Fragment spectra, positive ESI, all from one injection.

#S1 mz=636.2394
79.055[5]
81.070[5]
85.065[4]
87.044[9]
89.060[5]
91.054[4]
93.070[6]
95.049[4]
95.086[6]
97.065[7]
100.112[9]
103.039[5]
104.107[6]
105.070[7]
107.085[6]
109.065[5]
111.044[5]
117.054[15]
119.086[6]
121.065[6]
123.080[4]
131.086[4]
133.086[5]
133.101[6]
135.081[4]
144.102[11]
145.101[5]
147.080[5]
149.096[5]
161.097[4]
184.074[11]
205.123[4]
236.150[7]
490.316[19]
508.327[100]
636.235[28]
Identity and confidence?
Low-mass fragments fit 144.102 C7H14NO2+, 133.101 C10H13+, 121.065 C8H9O+, 119.086 C9H11+, 117.054 C5H9O3+, 107.085 C8H11+, 105.070 C8H9+, 104.107 C5H14NO+, 100.112 C6H14N+, 97.065 C6H9O+, 95.086 C7H11+, 93.070 C7H9+, 89.060 C4H9O2+, 87.044 C4H7O2+, 81.070 C6H9+. RT 501 s.

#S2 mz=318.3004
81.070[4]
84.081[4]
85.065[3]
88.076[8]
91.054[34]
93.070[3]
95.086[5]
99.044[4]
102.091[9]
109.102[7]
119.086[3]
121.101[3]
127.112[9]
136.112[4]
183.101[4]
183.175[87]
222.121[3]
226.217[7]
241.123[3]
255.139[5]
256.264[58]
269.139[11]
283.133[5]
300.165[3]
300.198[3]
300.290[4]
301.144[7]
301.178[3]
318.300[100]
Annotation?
The ion is C18H40NO3+. (p = 0.98). RT 495 s.
Peaks: 318.300 = C18H40NO3+ (precursor) | 300.290 = C18H38NO2+ | 256.264 = C16H34NO+ | 127.112 = C8H15O+ | 109.102 = C8H13+ | 99.044 = C5H7O2+ | 95.086 = C7H11+ | 91.054 = C7H7+ | 81.070 = C6H9+

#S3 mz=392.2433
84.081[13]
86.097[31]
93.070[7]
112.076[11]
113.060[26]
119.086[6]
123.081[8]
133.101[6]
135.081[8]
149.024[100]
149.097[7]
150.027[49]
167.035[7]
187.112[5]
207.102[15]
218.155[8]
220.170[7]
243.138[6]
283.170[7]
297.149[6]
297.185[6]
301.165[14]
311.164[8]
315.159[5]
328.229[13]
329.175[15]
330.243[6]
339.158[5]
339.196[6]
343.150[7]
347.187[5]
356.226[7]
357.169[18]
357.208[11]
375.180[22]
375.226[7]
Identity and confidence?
Best ion formula, uncertain: C22H34NO5+. (p = 0.84). RT 510 s.
Peaks: 339.196 = C22H27O3+ | 330.243 = C21H32NO2+ | 329.175 = C20H25O4+ | 315.159 = C19H23O4+ | 311.164 = C20H23O3+ | 297.185 = C20H25O2+ | 297.149 = C19H21O3+ | 283.170 = C19H23O2+ | 243.138 = C16H19O2+ | 220.170 = C14H22NO+ | 218.155 = C14H20NO+ | 207.102 = C12H15O3+ | 187.112 = C13H15O+ | 167.035 = C8H7O4+ | 149.097 = C10H13O+ | 149.024 = C8H5O3+ | 135.081 = C9H11O+ | 133.101 = C10H13+ | 123.081 = C8H11O+ | 119.086 = C9H11+ | 113.060 = C6H9O2+ | 93.070 = C7H9+

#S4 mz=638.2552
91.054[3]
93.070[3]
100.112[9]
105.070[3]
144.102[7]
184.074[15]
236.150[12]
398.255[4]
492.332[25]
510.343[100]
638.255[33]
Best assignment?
Low-mass fragments fit 144.102 C7H14NO2+, 100.112 C6H14N+. RT 513 s.

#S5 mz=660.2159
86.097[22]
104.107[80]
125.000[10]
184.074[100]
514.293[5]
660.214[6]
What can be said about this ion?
Candidate ion formulas, none certain: C32H35N3NaO11+, score 0.27. Low-mass fragments fit 104.107 C5H14NO+, 86.097 C5H12N+. Possible markers: 104.107 (choline). RT 502 s.

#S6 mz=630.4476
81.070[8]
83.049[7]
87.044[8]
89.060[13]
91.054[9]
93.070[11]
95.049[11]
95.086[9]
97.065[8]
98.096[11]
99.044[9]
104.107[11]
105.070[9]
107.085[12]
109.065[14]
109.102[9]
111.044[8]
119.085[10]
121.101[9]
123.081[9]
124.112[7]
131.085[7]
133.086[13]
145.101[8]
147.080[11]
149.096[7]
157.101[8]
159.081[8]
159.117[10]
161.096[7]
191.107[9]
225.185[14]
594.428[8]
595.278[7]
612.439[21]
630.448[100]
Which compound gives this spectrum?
Best ion formula, uncertain: C36H60N3O6+. (p = 0.57). RT 498 s.
Peaks: 630.448 = C36H60N3O6+ (precursor) | 612.439 = C36H58N3O5+ | 594.428 = C36H56N3O4+ | 225.185 = C14H25O2+ | 191.107 = C12H15O2+ | 161.096 = C11H13O+ | 159.117 = C12H15+ | 159.081 = C11H11O+ | 157.101 = C12H13+ | 149.096 = C10H13O+ | 147.080 = C10H11O+ | 145.101 = C11H13+ | 131.085 = C10H11+ | 124.112 = C8H14N+ | 123.081 = C8H11O+ | 121.101 = C9H13+ | 119.085 = C9H11+ | 111.044 = C6H7O2+ | 109.102 = C8H13+ | 109.065 = C7H9O+ | 107.085 = C8H11+ | 105.070 = C8H9+ | 104.107 = C5H14NO+ | 99.044 = C5H7O2+ | 98.096 = C6H12N+ | 97.065 = C6H9O+ | 95.086 = C7H11+ | 95.049 = C6H7O+ | 93.070 = C7H9+ | 91.054 = C7H7+ | 87.044 = C4H7O2+ | 83.049 = C5H7O+ | 81.070 = C6H9+

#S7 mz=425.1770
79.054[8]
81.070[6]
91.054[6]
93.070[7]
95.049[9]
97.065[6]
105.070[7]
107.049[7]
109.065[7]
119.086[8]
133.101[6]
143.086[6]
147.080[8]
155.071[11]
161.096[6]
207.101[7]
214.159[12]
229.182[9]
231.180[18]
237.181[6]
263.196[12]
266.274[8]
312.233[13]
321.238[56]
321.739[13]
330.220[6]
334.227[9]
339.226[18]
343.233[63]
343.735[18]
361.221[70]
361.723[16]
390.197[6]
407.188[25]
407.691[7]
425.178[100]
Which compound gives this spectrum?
Low-mass fragments fit 155.071 C8H11O3+, 143.086 C11H11+, 133.101 C10H13+, 119.086 C9H11+, 109.065 C7H9O+, 107.049 C7H7O+, 105.070 C8H9+, 97.065 C6H9O+, 95.049 C6H7O+, 93.070 C7H9+, 91.054 C7H7+, 81.070 C6H9+, 79.054 C6H7+. RT 507 s.

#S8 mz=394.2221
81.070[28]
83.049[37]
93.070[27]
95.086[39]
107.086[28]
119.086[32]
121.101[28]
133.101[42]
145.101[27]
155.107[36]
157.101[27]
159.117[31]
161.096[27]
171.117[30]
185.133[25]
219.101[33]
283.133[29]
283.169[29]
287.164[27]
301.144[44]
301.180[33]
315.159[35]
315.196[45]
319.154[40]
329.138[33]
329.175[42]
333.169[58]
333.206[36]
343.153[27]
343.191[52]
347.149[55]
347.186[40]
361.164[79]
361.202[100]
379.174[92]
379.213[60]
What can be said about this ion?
Best ion formula, uncertain: C21H32NO6+. (p = 0.64). RT 492 s.
Peaks: 347.186 = C20H27O5+ | 333.206 = C20H29O4+ | 333.169 = C19H25O5+ | 329.175 = C20H25O4+ | 319.154 = C18H23O5+ | 315.196 = C20H27O3+ | 315.159 = C19H23O4+ | 301.180 = C19H25O3+ | 301.144 = C18H21O4+ | 287.164 = C18H23O3+ | 283.169 = C19H23O2+ | 283.133 = C18H19O3+ | 219.101 = C13H15O3+ | 185.133 = C14H17+ | 171.117 = C13H15+ | 161.096 = C11H13O+ | 159.117 = C12H15+ | 157.101 = C12H13+ | 155.107 = C9H15O2+ | 145.101 = C11H13+ | 133.101 = C10H13+ | 121.101 = C9H13+ | 119.086 = C9H11+ | 107.086 = C8H11+ | 95.086 = C7H11+ | 93.070 = C7H9+ | 83.049 = C5H7O+ | 81.070 = C6H9+

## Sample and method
Source given for the study: Ocean Environmental Samples
MS platform: Q Exactive
Method: Q Exactive LC-MS
Project: 220420 PlumesBlooms EnvMetabOrbi
